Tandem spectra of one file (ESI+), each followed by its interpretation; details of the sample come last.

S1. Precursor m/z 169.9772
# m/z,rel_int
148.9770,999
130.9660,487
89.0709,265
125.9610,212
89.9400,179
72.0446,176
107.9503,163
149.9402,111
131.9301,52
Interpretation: Reads as inorganic or metal-containing ion. Retention time: 0.1 min.

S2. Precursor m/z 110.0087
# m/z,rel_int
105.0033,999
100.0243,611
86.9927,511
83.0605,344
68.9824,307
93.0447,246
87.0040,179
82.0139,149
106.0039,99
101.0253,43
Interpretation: Likely magnesium adduct ion: MgC3H4NO2+. Retention time: 0.2 min.

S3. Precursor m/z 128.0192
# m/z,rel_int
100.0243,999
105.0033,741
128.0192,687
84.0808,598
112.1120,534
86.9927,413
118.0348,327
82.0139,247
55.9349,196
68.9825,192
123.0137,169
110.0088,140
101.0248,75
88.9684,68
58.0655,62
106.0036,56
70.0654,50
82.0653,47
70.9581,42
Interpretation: Likely magnesium adduct ion: MgC3H6NO3+. Retention time: 0.2 min.

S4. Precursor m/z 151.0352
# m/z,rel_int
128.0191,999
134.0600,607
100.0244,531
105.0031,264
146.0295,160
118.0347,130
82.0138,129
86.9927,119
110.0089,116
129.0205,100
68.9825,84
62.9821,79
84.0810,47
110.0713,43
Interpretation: Likely magnesium adduct ion: MgC5H7N2O2+. Retention time: 0.2 min.

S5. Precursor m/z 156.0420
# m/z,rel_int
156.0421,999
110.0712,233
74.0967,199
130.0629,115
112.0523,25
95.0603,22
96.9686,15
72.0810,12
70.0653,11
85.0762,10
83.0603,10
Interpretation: Reads as inorganic or metal-containing ion. A better scan would help confirm this. Retention time: 0.2 min.

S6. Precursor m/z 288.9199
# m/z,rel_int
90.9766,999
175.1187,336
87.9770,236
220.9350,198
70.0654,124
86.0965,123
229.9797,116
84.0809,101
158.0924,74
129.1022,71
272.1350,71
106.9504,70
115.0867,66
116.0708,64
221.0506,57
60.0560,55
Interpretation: Reads as inorganic or metal-containing ion. A better scan would help confirm this. Retention time: 0.2 min.

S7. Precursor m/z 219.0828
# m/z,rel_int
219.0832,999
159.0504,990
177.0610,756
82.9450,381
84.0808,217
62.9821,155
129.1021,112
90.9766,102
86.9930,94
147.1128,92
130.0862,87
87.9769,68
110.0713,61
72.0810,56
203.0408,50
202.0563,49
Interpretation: Unassigned. Retention time: 0.3 min.

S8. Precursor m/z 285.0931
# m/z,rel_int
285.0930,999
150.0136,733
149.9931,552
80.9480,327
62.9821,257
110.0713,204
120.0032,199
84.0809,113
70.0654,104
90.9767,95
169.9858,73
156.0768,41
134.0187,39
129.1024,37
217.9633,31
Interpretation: Fragments with one fitting formula: 84.0809 C5H10N+, 70.0654 C4H8N+. Often a marker: 84.0809 (lysine or pipecolate immonium); isomers are possible. Retention time: 0.3 min.

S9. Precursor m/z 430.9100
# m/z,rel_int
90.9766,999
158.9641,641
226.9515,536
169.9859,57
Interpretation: Reads as inorganic or metal-containing ion. Retention time: 0.3 min.

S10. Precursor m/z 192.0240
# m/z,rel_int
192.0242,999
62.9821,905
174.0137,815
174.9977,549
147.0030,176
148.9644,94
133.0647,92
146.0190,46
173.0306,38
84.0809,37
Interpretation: Mass differences fit NH3 to 174.9977, H2O to 174.0137, CH3NO to 147.0030, C5H7NO3 to 62.9821. Retention time: 0.3 min.

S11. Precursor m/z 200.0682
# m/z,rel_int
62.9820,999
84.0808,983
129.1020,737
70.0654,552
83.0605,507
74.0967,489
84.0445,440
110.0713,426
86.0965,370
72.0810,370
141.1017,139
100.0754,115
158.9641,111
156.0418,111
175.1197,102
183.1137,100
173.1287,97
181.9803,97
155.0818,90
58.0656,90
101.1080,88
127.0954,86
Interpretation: Ion C7H15KNO3+, likely [M+K]+ of C7H15NO3; structure open. Another ion of the same compound would help confirm this. Retention time: 0.3 min.
Peaks: 58.0656 = C3H8N+; 70.0654 = C4H8N+; 72.0810 = C4H10N+; 74.0967 = C4H12N+; 84.0445 = C4H6NO+; 84.0808 = C5H10N+; 86.0965 = C5H12N+; 100.0754 = C5H10NO+; 156.0418 = C5H11KNO2+

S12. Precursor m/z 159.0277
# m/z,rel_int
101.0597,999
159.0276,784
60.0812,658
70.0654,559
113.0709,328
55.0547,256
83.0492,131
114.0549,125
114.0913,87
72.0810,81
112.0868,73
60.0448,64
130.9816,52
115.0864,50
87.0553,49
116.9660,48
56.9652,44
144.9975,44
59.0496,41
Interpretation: Fragments with one fitting formula: 83.0492 C5H7O+, 55.0547 C4H7+. Retention time: 0.3 min.

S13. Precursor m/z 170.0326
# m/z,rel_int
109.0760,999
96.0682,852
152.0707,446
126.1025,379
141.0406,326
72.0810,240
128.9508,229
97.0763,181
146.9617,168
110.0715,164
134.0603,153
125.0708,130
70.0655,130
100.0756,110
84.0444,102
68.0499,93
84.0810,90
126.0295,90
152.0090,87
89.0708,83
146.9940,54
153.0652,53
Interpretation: Best ion formula, uncertain: C4H9KN3O2+. Another ion of the same compound would help confirm this. Much of the strong signal is not assigned to this ion. Retention time: 0.3 min.

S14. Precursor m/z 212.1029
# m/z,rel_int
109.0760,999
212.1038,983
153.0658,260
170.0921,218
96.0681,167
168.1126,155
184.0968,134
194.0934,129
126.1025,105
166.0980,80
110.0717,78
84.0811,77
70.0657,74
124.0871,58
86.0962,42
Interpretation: [M+H]+ of C9H13N3O3; best candidate, uncertain: N-Acetyl-3-methylhistidine, CC(=O)NC(Cc1cncn1C)C(=O)O. Likely class: Carboxylic acids and derivatives. Retention time: 0.3 min.
Chance of each structure for C9H13N3O3 [M+H]+: N-Acetyl-3-methylhistidine, CC(=O)NC(Cc1cncn1C)C(=O)O, p=69%; N-Acetyl-1-methyl-histidine, CC(=O)NC(Cc1cn(C)cn1)C(=O)O, p=7%; not listed, p=24%
Peaks: 70.0657 = C4H8N+; 84.0811 = C5H10N+; 86.0962 = C5H12N+; 109.0760 = C6H9N2+; 110.0717 = C5H8N3+; 124.0871 = C6H10N3+; 126.1025 = C6H12N3+; 153.0658 = C7H9N2O2+; 166.0980 = C8H12N3O+; 168.1126 = C8H14N3O+; 170.0921 = C7H12N3O2+; 212.1038 = precursor

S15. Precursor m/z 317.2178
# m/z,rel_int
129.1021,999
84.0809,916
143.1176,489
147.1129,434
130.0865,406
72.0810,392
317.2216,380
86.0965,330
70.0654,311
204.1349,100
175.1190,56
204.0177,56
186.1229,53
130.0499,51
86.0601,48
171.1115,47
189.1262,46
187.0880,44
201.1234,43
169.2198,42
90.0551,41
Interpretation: [M+H]+ of C14H28N4O4; a weak lead is isoleucylglycyllysine, CCC(C)C(N)C(=O)NCC(=O)NC(CCCCN)C(=O)O or something close to it. Retention time: 0.4 min.
Chance of each structure for C14H28N4O4 [M+H]+: leucylglycyllysine, CC(C)CC(N)C(=O)NCC(=O)NC(CCCCN)C(=O)O, p=9%; isoleucylglycyllysine, CCC(C)C(N)C(=O)NCC(=O)NC(CCCCN)C(=O)O, p=7%; glycylisoleucyllysine, CCC(C)C(NC(=O)CN)C(=O)NC(CCCCN)C(=O)O, p=4%; not listed, p=80%
Peaks: 70.0654 = C4H8N+; 72.0810 = C4H10N+; 84.0809 = C5H10N+; 86.0601 = C4H8NO+; 86.0965 = C5H12N+; 90.0551 = C3H8NO2+; 129.1021 = C6H13N2O+; 130.0499 = C5H8NO3+; 130.0865 = C6H12NO2+; 143.1176 = C7H15N2O+; 147.1129 = C6H15N2O2+; 175.1190 = C6H15N4O2+; 186.1229 = C8H16N3O2+; 201.1234 = C9H17N2O3+; 204.1349 = C8H18N3O3+; 317.2216 = precursor

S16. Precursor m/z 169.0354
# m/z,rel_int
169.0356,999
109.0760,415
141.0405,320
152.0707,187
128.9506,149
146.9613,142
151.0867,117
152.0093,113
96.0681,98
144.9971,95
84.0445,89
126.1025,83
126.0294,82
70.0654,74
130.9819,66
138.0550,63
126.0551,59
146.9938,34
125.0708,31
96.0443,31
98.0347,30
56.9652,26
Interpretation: The ion is C5H5N4O3+. Retention time: 0.4 min.

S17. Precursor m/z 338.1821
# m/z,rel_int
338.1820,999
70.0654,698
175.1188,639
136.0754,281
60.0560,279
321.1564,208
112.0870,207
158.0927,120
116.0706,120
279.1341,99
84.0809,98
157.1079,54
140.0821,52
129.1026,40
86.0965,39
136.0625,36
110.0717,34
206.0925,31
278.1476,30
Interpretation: [M+H]+ of C15H23N5O4; a weak lead is Arginyltyrosine, N=C(N)NCCCC(N)C(=O)NC(Cc1ccc(O)cc1)C(=O)O or something close to it. Likely class: Carboxylic acids and derivatives. Retention time: 0.4 min.
Chance of each structure for C15H23N5O4 [M+H]+: Arginyltyrosine, N=C(N)NCCCC(N)C(=O)NC(Cc1ccc(O)cc1)C(=O)O, p=25%; Kyotorphin, N=C(N)NCCCC(NC(=O)C(N)Cc1ccc(O)cc1)C(=O)O, p=10%; not listed, p=65%
Peaks: 70.0654 = C4H8N+; 84.0809 = C5H10N+; 86.0965 = C5H12N+; 110.0717 = C5H8N3+; 112.0870 = C5H10N3+; 116.0706 = C5H10NO2+; 129.1026 = C6H13N2O+; 136.0625 = C5H6N5+; 136.0754 = C8H10NO+; 140.0821 = C6H10N3O+; 157.1079 = C6H13N4O+; 158.0927 = C6H12N3O2+; 175.1188 = C6H15N4O2+; 206.0925 = C10H12N3O2+; 279.1341 = C14H19N2O4+; 321.1564 = C15H21N4O4+; 338.1820 = precursor

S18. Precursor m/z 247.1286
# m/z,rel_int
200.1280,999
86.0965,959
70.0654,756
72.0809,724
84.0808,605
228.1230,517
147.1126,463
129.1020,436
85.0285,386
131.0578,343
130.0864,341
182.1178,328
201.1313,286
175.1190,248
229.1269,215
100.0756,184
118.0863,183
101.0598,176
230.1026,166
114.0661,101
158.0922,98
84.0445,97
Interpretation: The ion is C10H19N2O5+. Likely class: Carboxylic acids and derivatives. Retention time: 0.4 min.
Peaks: 70.0654 = C4H8N+; 72.0809 = C4H10N+; 84.0445 = C4H6NO+; 84.0808 = C5H10N+; 85.0285 = C4H5O2+; 86.0965 = C5H12N+; 100.0756 = C5H10NO+; 101.0598 = C5H9O2+; 118.0863 = C5H12NO2+; 129.1020 = C6H13N2O+; 130.0864 = C6H12NO2+; 147.1126 = C6H15N2O2+; 230.1026 = C10H16NO5+

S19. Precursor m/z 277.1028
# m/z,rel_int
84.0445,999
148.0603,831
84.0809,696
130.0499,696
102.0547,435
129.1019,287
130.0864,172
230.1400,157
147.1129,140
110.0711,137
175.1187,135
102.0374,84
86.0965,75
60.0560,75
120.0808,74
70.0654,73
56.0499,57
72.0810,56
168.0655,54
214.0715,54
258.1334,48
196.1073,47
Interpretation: [M+H]+ of C10H16N2O7; best candidate, uncertain: .gamma.-Glutamyl-L-glutamic Acid, NC(CCC(=O)NC(CCC(=O)O)C(=O)O)C(=O)O. Likely class: Carboxylic acids and derivatives. Retention time: 0.4 min.
Chance of each structure for C10H16N2O7 [M+H]+: .gamma.-Glutamyl-L-glutamic Acid, NC(CCC(=O)NC(CCC(=O)O)C(=O)O)C(=O)O, p=62%; Glu-glu, NC(CCC(=O)O)C(=O)NC(CCC(=O)O)C(=O)O, p=6%; not listed, p=32%
Peaks: 56.0499 = C3H6N+; 70.0654 = C4H8N+; 72.0810 = C4H10N+; 84.0445 = C4H6NO+; 84.0809 = C5H10N+; 86.0965 = C5H12N+; 102.0547 = C4H8NO2+; 120.0808 = C8H10N+; 129.1019 = C6H13N2O+; 130.0499 = C5H8NO3+; 130.0864 = C6H12NO2+; 147.1129 = C6H15N2O2+; 148.0603 = C5H10NO4+; 168.0655 = C8H10NO3+; 214.0715 = C9H12NO5+

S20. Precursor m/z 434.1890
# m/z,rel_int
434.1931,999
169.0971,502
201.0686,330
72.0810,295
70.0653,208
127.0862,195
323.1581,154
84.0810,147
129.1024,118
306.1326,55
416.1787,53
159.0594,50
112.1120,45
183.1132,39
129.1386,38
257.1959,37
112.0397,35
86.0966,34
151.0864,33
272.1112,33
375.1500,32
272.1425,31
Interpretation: Mass differences fit H2O to 416.1787. Fragments with one fitting formula: 169.0971 C8H13N2O2+, 151.0864 C8H11N2O+, 129.1386 C7H17N2+, 129.1024 C6H13N2O+, 112.1120 C7H14N+, 112.0397 C5H6NO2+, 86.0966 C5H12N+, 84.0810 C5H10N+, 72.0810 C4H10N+, 70.0653 C4H8N+. Often a marker: 84.0810 (lysine or pipecolate immonium), 70.0653 (proline immonium); isomers are possible. Retention time: 0.4 min.

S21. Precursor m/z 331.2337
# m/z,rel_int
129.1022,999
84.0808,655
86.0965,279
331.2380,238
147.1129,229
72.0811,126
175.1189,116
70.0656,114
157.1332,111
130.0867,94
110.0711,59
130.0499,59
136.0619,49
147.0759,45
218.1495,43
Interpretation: [M+H]+ of C15H30N4O4; a weak lead is alanylisoleucyllysine, CCC(C)C(NC(=O)C(C)N)C(=O)NC(CCCCN)C(=O)O or something close to it. Retention time: 0.4 min.
Peaks: 70.0656 = C4H8N+; 72.0811 = C4H10N+; 84.0808 = C5H10N+; 86.0965 = C5H12N+; 110.0711 = C5H8N3+; 129.1022 = C6H13N2O+; 130.0499 = C5H8NO3+; 130.0867 = C6H12NO2+; 147.0759 = C5H11N2O3+; 147.1129 = C6H15N2O2+; 157.1332 = C8H17N2O+; 175.1189 = C6H15N4O2+; 218.1495 = C9H20N3O3+

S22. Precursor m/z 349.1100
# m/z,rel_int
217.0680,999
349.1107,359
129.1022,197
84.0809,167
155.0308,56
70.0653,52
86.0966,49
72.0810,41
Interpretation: Mass differences fit C5H8O4 to 217.0680. Fragments with one fitting formula: 129.1022 C6H13N2O+, 84.0809 C5H10N+, 70.0653 C4H8N+. Often a marker: 84.0809 (lysine or pipecolate immonium); isomers are possible. Retention time: 0.4 min.

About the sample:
Organism: Rattus
Mass spectrometer: Q Exactive
Preparation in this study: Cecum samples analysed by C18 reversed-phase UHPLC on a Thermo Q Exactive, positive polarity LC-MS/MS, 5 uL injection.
Material: cecum
Method: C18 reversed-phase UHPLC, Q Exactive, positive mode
Dataset: SEED - Rat Cecum
